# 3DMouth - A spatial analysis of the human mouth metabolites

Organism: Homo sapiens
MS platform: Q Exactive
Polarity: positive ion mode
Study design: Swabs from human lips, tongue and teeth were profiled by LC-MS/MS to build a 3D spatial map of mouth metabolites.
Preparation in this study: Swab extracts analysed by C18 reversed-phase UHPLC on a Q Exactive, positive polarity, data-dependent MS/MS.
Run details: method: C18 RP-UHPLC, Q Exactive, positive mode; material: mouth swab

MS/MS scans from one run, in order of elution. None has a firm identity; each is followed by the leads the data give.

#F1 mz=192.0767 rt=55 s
101.0610|45
106.0654|101 (C7H8N+ loss of C2H2N2O2)
107.0743|69
107.9614|83
111.0455|41 (C6H7O2+ loss of C3H3N3)
116.9678|64
121.0763|134 (C7H9N2+ loss of C2HNO2)
123.0919|84
124.0759|82 (C7H10NO+ loss of C2N2O)
133.0664|48
134.0474|88
135.0441|303 (C8H7O2+ loss of CH3N3)
139.9820|73
142.9801|85
147.0553|189 (C8H7N2O+ loss of CH3NO)
147.0936|108
149.0709|1000 (C8H9N2O+ loss of HNCO)
149.1096|75
150.0764|64
167.9770|96
169.9767|45
170.9731|143
173.0810|110
175.0502|402 (C9H7N2O2+ loss of NH3)
175.0891|203
177.0658|321
188.9245|98
192.0765|403 (precursor)
Call: Ion C9H10N3O2+, likely [M+H]+ of C9H9N3O2; structure open.

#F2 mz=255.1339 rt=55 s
89.0603|204 (C4H9O2+)
107.0705|156 (C4H11O3+)
109.0765|20
114.0915|36
121.0763|40
123.0920|26
133.0862|21
149.0710|1000 (C8H9N2O+)
150.0748|97
167.0815|47 (C8H11N2O2+ loss of C4H8O2)
192.0767|83
193.0972|367 (C10H13N2O2+ loss of C2H6O2)
194.1008|46
209.1037|50
213.9223|55
239.1480|20
Call: [M+H]+ of C12H18N2O4; a weak lead is Cc1ccc(NC(=O)OCCOCCO)cc1N or something close to it. Likely class: Benzene and substituted derivatives.
Ranked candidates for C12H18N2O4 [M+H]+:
Cc1ccc(NC(=O)OCCOCCO)cc1N (39%)
Cc1ccc(N)cc1NC(=O)OCCOCCO (21%)
Cc1c(N)cccc1NC(=O)OCCOCCO (15%)
other (25%)

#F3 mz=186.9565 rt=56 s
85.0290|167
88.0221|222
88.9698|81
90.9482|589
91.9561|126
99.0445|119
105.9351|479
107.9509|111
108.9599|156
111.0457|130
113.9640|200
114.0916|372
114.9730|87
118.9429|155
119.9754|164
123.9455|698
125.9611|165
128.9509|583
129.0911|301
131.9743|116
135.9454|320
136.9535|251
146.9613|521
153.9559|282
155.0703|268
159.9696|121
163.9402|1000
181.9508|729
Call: Likely inorganic or metal-containing ion.

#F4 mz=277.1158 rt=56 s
83.0864|12 (C6H11+)
84.9606|15
86.0975|47 (C5H12N+)
87.0451|31 (C4H7O2+)
88.0767|51 (C4H10NO+)
100.0771|66 (C5H10NO+)
103.0415|15
111.0452|21 (C6H7O2+)
112.0775|17 (C6H10NO+)
114.0917|103 (C6H12NO+)
128.0721|31 (C6H10NO2+)
130.0878|19 (C6H12NO2+)
137.1621|15
137.8317|14
149.0234|155
155.0717|27
158.1197|33 (C8H16NO2+)
173.0826|58
174.1153|60
187.9983|14
197.8929|23
213.9243|29
213.9684|14
217.1079|20
253.8844|60
254.9130|53
272.9244|31
277.1157|1000 (precursor)
Call: [M+Na]+ of C12H18N2O4; a weak lead is Cc1ccc(NC(=O)OCCOCCO)cc1N or something close to it. Likely class: Benzene and substituted derivatives. This ion alone may not settle the call.

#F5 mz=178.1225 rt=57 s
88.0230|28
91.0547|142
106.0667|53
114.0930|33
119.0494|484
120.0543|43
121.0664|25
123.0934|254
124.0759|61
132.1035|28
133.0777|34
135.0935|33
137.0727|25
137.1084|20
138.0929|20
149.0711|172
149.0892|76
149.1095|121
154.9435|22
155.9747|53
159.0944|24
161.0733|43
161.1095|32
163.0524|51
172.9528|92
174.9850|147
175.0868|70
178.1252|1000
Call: Composition C11H16NO+; not identified further.

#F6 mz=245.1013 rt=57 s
114.0917|1000 (C6H12NO+)
115.0950|77
155.0702|21
158.1176|125
245.1007|83 (precursor)
Call: Best ion formula, uncertain: C10H14N4NaO2+. This scan alone may not settle the call.

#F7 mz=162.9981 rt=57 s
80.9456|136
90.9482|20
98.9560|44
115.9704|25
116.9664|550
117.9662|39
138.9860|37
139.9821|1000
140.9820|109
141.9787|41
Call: Likely inorganic or metal-containing ion.

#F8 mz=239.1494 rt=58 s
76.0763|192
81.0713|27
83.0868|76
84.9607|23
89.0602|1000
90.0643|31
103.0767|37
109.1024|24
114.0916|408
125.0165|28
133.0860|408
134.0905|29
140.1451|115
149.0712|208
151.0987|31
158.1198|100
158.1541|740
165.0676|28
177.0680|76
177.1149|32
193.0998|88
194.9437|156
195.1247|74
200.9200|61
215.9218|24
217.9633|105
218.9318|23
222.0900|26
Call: Best ion formula, uncertain: C10H23O6+. Some main peaks are unassigned, so the spectrum may be mixed.
